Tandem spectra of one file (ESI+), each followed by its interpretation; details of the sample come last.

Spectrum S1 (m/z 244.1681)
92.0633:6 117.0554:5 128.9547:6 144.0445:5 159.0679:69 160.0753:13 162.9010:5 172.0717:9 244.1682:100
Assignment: Tentatively HHQ, CCCCCCCc1cc(=O)c2ccccc2[nH]1 or a related isomer (C16H21NO, [M+H]+). This scan alone may not settle the call. Estimated probability 0.69. Observed at 600 s.
Structure candidates for C16H21NO [M+H]+, most likely first: HHQ, CCCCCCCc1cc(=O)c2ccccc2[nH]1 (33%); 2-(5-methylhexyl)-1H-quinolin-4-one, CC(C)CCCCc1cc(=O)c2ccccc2[nH]1 (5%); something else (62%)
Peak assignments: m/z 144.0445 C9H6NO+; m/z 159.0679 C10H9NO+•; m/z 160.0753 C10H10NO+ (loss of C6H12); m/z 244.1682 C16H22NO+ precursor

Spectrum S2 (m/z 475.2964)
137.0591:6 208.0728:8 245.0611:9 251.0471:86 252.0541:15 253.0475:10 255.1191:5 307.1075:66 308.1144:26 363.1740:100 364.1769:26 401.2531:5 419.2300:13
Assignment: Ion formula probably C28H44O4P+. This scan alone may not settle the call. Observed at 609 s.

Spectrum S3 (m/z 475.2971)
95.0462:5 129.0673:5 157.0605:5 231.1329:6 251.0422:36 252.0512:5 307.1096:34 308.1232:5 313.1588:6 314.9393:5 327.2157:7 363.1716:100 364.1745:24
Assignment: Ion formula probably C28H44O4P+. This scan alone may not settle the call. Estimated probability 0.78. Observed at 627 s.
Structure candidates for C28H43O4P [M+H]+, most likely first: CC(C)(C)CC(C)(C)c1ccc(OP(=O)(O)Oc2ccc(C(C)(C)CC(C)(C)C)cc2)cc1 (17%); bis(2,4-ditert-butylphenyl) hydrogen phosphate, CC(C)(C)c1ccc(OP(=O)(O)Oc2ccc(C(C)(C)C)cc2C(C)(C)C)c(C(C)(C)C)c1 (6%); bis(4-tert-butylphenyl) 2-ethylhexyl phosphate, CCCCC(CC)COP(=O)(Oc1ccc(C(C)(C)C)cc1)Oc1ccc(C(C)(C)C)cc1 (5%); something else (72%)
Peak assignments: m/z 363.1716 C20H28O4P+

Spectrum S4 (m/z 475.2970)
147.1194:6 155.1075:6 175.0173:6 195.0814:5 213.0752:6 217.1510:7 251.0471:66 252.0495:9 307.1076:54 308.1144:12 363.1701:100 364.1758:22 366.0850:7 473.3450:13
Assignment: C28H44O4P+; most likely C28H43O4P as [M+H]+. No structure assigned. Class: Organic phosphoric acids and derivatives. Estimated probability 0.88. Observed at 628 s.
Structure candidates for C28H43O4P [M+H]+, most likely first: bis(2,4-ditert-butylphenyl) hydrogen phosphate, CC(C)(C)c1ccc(OP(=O)(O)Oc2ccc(C(C)(C)C)cc2C(C)(C)C)c(C(C)(C)C)c1 (30%); bis(2,6-ditert-butylphenyl) hydrogen phosphate, CC(C)(C)c1cccc(C(C)(C)C)c1OP(=O)(O)Oc1c(C(C)(C)C)cccc1C(C)(C)C (7%); CC(C)(C)CC(C)(C)c1ccc(OP(=O)(O)Oc2ccc(C(C)(C)CC(C)(C)C)cc2)cc1 (4%); bis(3,5-ditert-butylphenyl) hydrogen phosphate, CC(C)(C)c1cc(OP(=O)(O)Oc2cc(C(C)(C)C)cc(C(C)(C)C)c2)cc(C(C)(C)C)c1 (3%); something else (56%)
Peak assignments: m/z 307.1076 C16H20O4P+; m/z 308.1144 C16H21O4P+•; m/z 363.1701 C20H28O4P+

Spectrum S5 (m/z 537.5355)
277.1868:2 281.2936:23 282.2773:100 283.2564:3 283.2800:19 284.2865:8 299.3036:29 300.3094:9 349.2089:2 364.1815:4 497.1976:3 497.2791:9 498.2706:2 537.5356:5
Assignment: C34H69N2O2+; most likely C34H68N2O2 as [M+H]+. No structure assigned. This scan alone may not settle the call. Estimated probability 0.73. Observed at 640 s.
Structure candidates for C34H68N2O2 [M+H]+, most likely first: N-[2-(hexadecanoylamino)ethyl]hexadecanamide, CCCCCCCCCCCCCCCC(=O)NCCNC(=O)CCCCCCCCCCCCCCC (46%); something else (54%)
Peak assignments: m/z 281.2936 C18H37N2+; m/z 282.2773 C18H36NO+; m/z 299.3036 C18H39N2O+; m/z 537.5356 C34H69N2O2+ precursor

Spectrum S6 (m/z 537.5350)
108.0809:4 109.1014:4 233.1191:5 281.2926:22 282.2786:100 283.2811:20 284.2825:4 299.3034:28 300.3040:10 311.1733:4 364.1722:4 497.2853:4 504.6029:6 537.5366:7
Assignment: Tentatively N-[2-(hexadecanoylamino)ethyl]hexadecanamide, CCCCCCCCCCCCCCCC(=O)NCCNC(=O)CCCCCCCCCCCCCCC or a related isomer (C34H68N2O2, [M+H]+). This scan alone may not settle the call. Estimated probability 0.56. Observed at 644 s.
Structure candidates for C34H68N2O2 [M+H]+, most likely first: N-[2-(hexadecanoylamino)ethyl]hexadecanamide, CCCCCCCCCCCCCCCC(=O)NCCNC(=O)CCCCCCCCCCCCCCC (56%); something else (44%)
Peak assignments: m/z 109.1014 C8H13+; m/z 281.2926 C18H37N2+; m/z 282.2786 C18H36NO+; m/z 299.3034 C18H39N2O+; m/z 537.5366 C34H69N2O2+ precursor

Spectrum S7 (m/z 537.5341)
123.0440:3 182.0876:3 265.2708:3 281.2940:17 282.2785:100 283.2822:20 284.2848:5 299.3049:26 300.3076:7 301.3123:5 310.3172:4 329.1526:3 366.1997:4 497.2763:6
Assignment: C34H69N2O2+; most likely C34H68N2O2 as [M+H]+. No structure assigned. This scan alone may not settle the call. Estimated probability 0.93. Observed at 658 s.
Structure candidates for C34H68N2O2 [M+H]+, most likely first: N-[2-(hexadecanoylamino)ethyl]hexadecanamide, CCCCCCCCCCCCCCCC(=O)NCCNC(=O)CCCCCCCCCCCCCCC (45%); something else (55%)
Peak assignments: m/z 281.2940 C18H37N2+; m/z 282.2785 C18H36NO+; m/z 299.3049 C18H39N2O+

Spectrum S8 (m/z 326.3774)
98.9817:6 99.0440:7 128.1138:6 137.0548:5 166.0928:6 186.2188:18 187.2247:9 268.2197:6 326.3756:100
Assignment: Ion formula probably C22H48N+. Observed at 680 s.

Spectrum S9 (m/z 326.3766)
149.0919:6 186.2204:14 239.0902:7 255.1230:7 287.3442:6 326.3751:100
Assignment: Tentatively Didecyl-dimethylammonium, CCCCCCCCCC[N+](C)(C)CCCCCCCCCC or a related isomer (C22H48N, [M]+). Observed at 706 s.

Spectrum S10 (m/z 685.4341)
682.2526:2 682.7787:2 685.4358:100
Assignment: Ion formula C42H63NaO4P+; adduct and structure open. Another ion of the same compound would help confirm this. Observed at 721 s.

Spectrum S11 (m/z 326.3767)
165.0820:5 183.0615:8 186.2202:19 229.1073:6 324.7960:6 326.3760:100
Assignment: Tentatively Didecyl-dimethylammonium, CCCCCCCCCC[N+](C)(C)CCCCCCCCCC or a related isomer (C22H48N, [M]+). Observed at 727 s.

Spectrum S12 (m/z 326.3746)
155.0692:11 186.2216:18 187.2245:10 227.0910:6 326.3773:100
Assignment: Ion formula C22H48N+; adduct and structure open. This scan alone may not settle the call. Observed at 734 s.

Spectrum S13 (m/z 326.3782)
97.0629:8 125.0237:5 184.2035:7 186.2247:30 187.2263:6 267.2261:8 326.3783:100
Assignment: Ion formula C22H48N+; adduct and structure open. This scan alone may not settle the call. Observed at 736 s.

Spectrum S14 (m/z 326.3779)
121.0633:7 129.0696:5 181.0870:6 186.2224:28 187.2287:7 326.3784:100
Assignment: Ion formula probably C22H48N+. Observed at 738 s.

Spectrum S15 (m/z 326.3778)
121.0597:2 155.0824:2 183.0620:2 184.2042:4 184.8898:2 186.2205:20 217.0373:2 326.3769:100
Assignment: Ion formula probably C22H48N+. Class: Organonitrogen compounds. Estimated probability 0.71. Observed at 753 s.
Peak assignments: m/z 184.2042 C12H26N+; m/z 186.2205 C12H28N+; m/z 326.3769 C22H48N+ precursor

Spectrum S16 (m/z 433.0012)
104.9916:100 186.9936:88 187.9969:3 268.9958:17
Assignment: Reads as salt cluster ion (C10H15O10Na6+). Estimated probability 0.68. Observed at 760 s.

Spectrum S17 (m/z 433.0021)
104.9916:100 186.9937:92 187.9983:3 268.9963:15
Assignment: Reads as salt cluster ion (C10H15O10Na6+). Estimated probability 0.87. Observed at 761 s.

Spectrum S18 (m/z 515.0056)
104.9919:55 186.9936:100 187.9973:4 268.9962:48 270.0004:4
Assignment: Reads as salt cluster ion (C12H18O12Na7+). Estimated probability 0.65. Observed at 761 s.

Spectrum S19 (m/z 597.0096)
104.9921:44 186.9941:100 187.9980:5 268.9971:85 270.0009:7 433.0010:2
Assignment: Reads as salt cluster ion (C14H21O14Na8+). Estimated probability 0.94. Observed at 764 s.

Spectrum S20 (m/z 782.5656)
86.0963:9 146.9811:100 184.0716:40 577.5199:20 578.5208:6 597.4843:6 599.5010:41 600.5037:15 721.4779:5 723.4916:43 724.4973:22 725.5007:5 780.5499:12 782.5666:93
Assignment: Probably PC 34:1, C42H82NO8P, as [M+Na]+. Estimated probability 0.85. Observed at 765 s.
Peak assignments: m/z 86.0963 C5H12N+; m/z 146.9811 C2H5NaO4P+; m/z 577.5199 C40H67NO+•; m/z 723.4916 C39H73NaO8P+ (loss of C3H9N); m/z 782.5666 C42H82NNaO8P+ precursor

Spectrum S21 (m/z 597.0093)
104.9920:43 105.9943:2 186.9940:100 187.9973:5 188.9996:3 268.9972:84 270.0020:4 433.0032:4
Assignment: Reads as salt cluster ion (C14H21O14Na8+). Estimated probability 0.85. Observed at 765 s.

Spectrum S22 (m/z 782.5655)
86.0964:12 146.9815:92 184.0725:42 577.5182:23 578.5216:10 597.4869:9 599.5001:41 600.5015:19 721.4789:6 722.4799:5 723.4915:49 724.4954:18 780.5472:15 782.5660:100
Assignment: Probably PC 34:1, C42H82NO8P, as [M+Na]+. Estimated probability 0.86. Observed at 766 s.
Peak assignments: m/z 86.0964 C5H12N+; m/z 146.9815 C2H5NaO4P+; m/z 597.4869 C39H65O4+; m/z 723.4915 C39H73NaO8P+ (loss of C3H9N); m/z 782.5660 C42H82NNaO8P+ precursor

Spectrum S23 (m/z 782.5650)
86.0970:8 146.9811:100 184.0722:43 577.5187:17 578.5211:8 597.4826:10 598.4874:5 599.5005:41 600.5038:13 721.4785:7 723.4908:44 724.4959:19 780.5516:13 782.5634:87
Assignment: Probably PC 34:1, C42H82NO8P, as [M+Na]+. Estimated probability 0.86. Observed at 767 s.
Peak assignments: m/z 146.9811 C2H5NaO4P+; m/z 723.4908 C39H73NaO8P+ (loss of C3H9N); m/z 782.5634 C42H82NNaO8P+ precursor

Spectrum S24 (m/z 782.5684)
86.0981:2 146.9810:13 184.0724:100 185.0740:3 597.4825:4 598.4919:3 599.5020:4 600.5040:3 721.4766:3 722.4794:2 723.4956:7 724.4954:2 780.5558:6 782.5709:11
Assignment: Ion formula probably C44H81NO8P+. Class: Glycerophospholipids. Estimated probability 0.70. Observed at 791 s.
Peak assignments: m/z 184.0724 C5H15NO4P+; m/z 599.5020 C39H67O4+; m/z 723.4956 C41H72O8P+ (loss of C3H9N); m/z 782.5709 C44H81NO8P+ precursor

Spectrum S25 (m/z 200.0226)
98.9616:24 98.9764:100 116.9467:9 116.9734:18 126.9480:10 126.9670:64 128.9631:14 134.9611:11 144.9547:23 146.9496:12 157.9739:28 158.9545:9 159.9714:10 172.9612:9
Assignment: Reads as inorganic or metal-containing ion. Estimated probability 0.80. Observed at 799 s.

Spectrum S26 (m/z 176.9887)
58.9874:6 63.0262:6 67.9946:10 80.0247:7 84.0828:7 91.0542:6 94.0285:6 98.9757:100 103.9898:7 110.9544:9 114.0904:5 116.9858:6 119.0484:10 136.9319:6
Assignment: No annotation. Observed at 806 s.

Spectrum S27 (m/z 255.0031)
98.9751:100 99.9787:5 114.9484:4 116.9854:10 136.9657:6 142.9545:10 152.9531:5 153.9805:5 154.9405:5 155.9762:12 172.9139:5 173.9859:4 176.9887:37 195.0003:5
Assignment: Reads as inorganic or metal-containing ion. Estimated probability 0.80. Observed at 809 s.

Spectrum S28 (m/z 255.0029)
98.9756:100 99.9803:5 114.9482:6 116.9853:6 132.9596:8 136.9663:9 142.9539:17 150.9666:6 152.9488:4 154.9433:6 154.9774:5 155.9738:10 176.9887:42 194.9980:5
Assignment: Reads as inorganic or metal-containing ion. Estimated probability 0.80. Observed at 810 s.

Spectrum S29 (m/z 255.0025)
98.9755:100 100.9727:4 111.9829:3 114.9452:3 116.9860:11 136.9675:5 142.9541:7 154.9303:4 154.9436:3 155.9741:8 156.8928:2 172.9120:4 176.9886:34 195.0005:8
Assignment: Reads as inorganic or metal-containing ion. Estimated probability 0.80. Observed at 812 s.

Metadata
MS platform: impact
Preparation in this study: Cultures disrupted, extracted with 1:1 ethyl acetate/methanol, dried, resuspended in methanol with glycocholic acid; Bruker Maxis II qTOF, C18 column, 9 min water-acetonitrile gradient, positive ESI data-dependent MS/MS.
Run details: run type: standard; material: PA mix standards: phenazines, quinolones, homoserine lactones, rhamnolipids; setting: static 24-well plate, 37 C; time: 72 h
Project: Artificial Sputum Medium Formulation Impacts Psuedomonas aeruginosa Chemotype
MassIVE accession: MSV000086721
